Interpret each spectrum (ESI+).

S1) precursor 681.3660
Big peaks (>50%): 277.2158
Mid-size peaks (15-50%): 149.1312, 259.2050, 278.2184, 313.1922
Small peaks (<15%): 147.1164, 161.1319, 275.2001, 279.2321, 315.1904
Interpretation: No confident match or formula. RT = 6.3 min

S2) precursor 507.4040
Big peaks (>50%): 277.2160
Mid-size peaks (15-50%): 149.1324, 151.1107, 161.1323, 177.1270 [C12H17O+], 259.2049 [C18H27O+], 278.2206, 435.3094 [C26H43O5+], 505.3536, 505.3818
Interpretation: C31H55O5+; most likely C31H54O5 as [M+H]+. No structure assigned. RT = 5.7 min

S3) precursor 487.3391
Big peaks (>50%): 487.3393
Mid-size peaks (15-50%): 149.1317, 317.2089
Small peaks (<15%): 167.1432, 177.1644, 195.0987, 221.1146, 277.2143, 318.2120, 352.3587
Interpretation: Small ions: 167.1432 C11H19O+. RT = 5.6 min

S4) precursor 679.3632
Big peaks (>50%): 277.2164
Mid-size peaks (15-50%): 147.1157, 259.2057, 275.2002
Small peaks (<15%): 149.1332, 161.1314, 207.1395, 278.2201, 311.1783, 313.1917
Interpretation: No annotation. RT = 6.1 min

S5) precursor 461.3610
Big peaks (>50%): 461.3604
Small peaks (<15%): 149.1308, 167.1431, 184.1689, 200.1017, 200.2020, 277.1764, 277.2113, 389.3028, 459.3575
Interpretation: Ion formula probably C29H49O4+. A better scan would help confirm this. RT = 6.3 min

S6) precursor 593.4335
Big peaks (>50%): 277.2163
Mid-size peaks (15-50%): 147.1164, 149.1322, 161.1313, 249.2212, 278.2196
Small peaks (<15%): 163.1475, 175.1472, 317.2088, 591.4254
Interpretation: No annotation. RT = 6.2 min

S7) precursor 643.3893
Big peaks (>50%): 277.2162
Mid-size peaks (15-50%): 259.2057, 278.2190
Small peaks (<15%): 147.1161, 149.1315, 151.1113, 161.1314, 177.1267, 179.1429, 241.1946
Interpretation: Unknown. RT = 5.8 min

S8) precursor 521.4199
Big peaks (>50%): 277.2155
Mid-size peaks (15-50%): 147.1159, 149.1323, 151.1112, 161.1325, 278.2201
Small peaks (<15%): 177.1259, 179.1418, 519.3967, 521.4150
Interpretation: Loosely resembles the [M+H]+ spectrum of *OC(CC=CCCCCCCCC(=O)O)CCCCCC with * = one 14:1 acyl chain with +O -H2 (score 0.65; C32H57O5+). RT = 6.2 min

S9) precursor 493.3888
Big peaks (>50%): 277.2164
Mid-size peaks (15-50%): 147.1160, 151.1120, 161.1320, 163.1478, 249.2219 [C17H29O+], 278.2206, 491.3699
Small peaks (<15%): 175.1478, 491.3356
Interpretation: C30H53O5+; most likely C30H52O5 as [M+H]+. No structure assigned. RT = 5.6 min

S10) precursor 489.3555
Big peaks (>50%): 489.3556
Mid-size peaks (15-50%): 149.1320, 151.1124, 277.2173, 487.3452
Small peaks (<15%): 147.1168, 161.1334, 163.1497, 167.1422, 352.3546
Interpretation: No confident match or formula. RT = 5.7 min

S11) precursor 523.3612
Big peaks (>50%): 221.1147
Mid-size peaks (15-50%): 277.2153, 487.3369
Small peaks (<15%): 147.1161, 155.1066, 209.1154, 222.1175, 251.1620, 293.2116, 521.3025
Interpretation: Formula candidates: C28H52NaO7+ 0.17. Small ions: 155.1066 C9H15O2+. RT = 5.7 min

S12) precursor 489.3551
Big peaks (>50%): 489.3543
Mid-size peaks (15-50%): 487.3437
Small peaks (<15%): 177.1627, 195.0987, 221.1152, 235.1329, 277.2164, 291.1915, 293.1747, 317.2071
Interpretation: Unassigned. RT = 5.7 min

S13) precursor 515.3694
Big peaks (>50%): 249.1095 [C12H18NaO4+], 317.2086 [C18H30NaO3+], 515.3724 [C30H52NaO5+ (precursor)]
Mid-size peaks (15-50%): 147.1156, 149.1319, 275.2012 [C18H27O2+], 277.2155, 313.1935, 513.3594, 513.4108
Interpretation: Ion formula probably C30H52NaO5+. Another ion of the same compound would help confirm this. RT = 5.7 min

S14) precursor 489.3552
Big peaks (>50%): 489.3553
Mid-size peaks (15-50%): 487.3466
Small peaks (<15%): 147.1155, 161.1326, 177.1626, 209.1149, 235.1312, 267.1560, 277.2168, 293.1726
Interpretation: No confident match or formula. RT = 5.7 min

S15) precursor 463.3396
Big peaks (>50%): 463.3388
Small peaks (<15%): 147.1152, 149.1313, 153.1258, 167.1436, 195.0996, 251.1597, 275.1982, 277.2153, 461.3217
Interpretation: Unknown. RT = 5.6 min

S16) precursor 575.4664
Big peaks (>50%): 277.2162, 293.2109 [C18H29O3+]
Mid-size peaks (15-50%): 147.1159, 149.1322, 151.1116, 161.1315, 177.1272 [C12H17O+], 223.1331 [C13H19O3+], 275.2006 [C18H27O2+], 291.2304 [C19H31O2+]
Interpretation: Ion formula probably C36H63O5+. RT = 5.7 min

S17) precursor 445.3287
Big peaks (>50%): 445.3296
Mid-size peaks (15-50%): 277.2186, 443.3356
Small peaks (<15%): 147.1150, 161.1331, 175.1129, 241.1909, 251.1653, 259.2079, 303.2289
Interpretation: No confident match or formula. RT = 5.8 min

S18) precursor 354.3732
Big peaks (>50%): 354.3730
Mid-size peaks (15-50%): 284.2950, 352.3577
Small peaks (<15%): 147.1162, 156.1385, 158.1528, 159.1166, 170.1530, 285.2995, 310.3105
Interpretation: Ion formula probably C23H48NO+. RT = 6.1 min

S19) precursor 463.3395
Big peaks (>50%): 463.3398 [C26H48NaO5+ (precursor)]
Small peaks (<15%): 147.1157, 149.1326, 151.1119, 159.1165, 161.1340, 163.1484, 195.0985 [C9H16NaO3+], 259.2060, 277.2142
Interpretation: Ion formula probably C26H48NaO5+. RT = 5.7 min

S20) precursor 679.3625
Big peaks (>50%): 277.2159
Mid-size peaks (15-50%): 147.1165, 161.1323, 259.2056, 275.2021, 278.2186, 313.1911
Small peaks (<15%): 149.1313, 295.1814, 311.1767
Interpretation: No confident match or formula. RT = 6.2 min

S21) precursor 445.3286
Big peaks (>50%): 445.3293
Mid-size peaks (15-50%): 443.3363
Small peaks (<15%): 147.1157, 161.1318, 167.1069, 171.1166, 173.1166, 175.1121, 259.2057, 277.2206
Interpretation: Small ions: 171.1166 C13H15+, 167.1069 C10H15O2+. RT = 5.7 min

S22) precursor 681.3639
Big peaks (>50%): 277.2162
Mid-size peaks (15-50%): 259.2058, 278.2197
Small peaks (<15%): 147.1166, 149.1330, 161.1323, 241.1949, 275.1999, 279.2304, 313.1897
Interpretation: Unknown. RT = 6.1 min

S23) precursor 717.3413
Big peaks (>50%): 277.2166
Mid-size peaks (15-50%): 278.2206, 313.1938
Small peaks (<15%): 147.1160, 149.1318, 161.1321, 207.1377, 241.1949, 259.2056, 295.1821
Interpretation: Unassigned. RT = 6.0 min

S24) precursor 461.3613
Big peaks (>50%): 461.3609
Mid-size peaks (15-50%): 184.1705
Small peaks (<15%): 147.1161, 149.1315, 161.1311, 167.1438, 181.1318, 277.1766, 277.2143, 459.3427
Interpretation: Ion formula probably C29H49O4+. A better scan would help confirm this. RT = 6.2 min

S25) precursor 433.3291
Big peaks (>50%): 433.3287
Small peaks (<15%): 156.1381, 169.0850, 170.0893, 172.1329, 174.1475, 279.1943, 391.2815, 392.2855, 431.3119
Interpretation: Neutral losses: C3H6 to 391.2815. Small ions: 172.1329 C9H18NO2+, 156.1381 C9H18NO+. RT = 5.6 min

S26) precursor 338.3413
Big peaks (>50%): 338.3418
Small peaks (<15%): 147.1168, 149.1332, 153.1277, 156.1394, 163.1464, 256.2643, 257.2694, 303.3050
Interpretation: Ion formula probably C22H44NO+. RT = 6.1 min

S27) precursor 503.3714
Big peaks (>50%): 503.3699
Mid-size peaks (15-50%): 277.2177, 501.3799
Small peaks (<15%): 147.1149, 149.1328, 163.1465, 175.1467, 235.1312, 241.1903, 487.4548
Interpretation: No confident match or formula. RT = 6.3 min

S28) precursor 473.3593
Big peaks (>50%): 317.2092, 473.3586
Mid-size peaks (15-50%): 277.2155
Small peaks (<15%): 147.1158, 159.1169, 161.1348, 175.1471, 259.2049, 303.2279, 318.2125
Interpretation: Unknown. RT = 6.2 min

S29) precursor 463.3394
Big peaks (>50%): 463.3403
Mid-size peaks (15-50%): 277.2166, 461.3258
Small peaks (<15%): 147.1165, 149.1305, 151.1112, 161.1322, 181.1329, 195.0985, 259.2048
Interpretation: No confident match or formula. RT = 5.6 min

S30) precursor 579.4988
Big peaks (>50%): 147.1164, 161.1328, 245.2258 [C18H29+], 263.2375 [C18H31O+], 277.2156
Mid-size peaks (15-50%): 149.1316, 163.1474, 165.1273, 543.4041, 545.3841
Interpretation: Tentatively CCCCCCC(O)CC=CCCCCCCCC(=O)OC(CC=CCCCCCCCC(=O)O)CCCCCC or a related isomer (C36H66O5, [M+H]+). Class: Fatty Acyls. RT = 6.2 min.
Candidates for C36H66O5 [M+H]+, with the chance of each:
CCCCCCC(O)CC=CCCCCCCCC(=O)OC(CC=CCCCCCCCC(=O)O)CCCCCC 10%
CCCCCCC(CC=CCCCCCCCC(=O)O)OC(CC=CCCCCCCCC(=O)O)CCCCCC 7%
CCCCCC=CCC(CCCCCCCCC(=O)O)OC(CC=CCCCCC)CCCCCCCCC(=O)O 5%
10-[(Z)-10-hydroxyoctadec-12-enoyl]oxyoctadec-12-enoic acid, CCCCCC=CCC(O)CCCCCCCCC(=O)OC(CC=CCCCCC)CCCCCCCCC(=O)O 4%
CCCCCC=CCCC(CCCCCCCC(=O)O)OC(CCC=CCCCCC)CCCCCCCC(=O)O 3%
not listed 71%

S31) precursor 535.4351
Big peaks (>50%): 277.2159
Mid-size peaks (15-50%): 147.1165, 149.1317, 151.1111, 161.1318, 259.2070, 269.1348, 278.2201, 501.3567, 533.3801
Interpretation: Unassigned. RT = 5.7 min

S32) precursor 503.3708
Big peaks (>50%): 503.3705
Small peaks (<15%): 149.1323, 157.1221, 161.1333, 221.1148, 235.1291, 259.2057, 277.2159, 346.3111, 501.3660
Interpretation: Small ions: 157.1221 C9H17O2+. RT = 6.2 min

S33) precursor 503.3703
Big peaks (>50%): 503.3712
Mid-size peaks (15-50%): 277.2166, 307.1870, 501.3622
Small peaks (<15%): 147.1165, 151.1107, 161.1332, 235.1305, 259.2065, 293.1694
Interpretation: No confident match or formula. RT = 6.0 min

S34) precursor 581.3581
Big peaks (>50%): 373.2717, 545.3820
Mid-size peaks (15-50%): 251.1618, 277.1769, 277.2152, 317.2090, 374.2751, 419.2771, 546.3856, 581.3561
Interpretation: Neutral losses: HCl to 545.3820. RT = 5.8 min

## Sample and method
Mass spectrometer: maXis
Material: synthetic acyl ester mixture with fatty acid C18:2
Run type: standard
Method: LC-MS/MS, maXis Q-ToF, positive mode
Title: Synthetic mixtures of acyl esters
Tags: acyl esters, lipid
Accession: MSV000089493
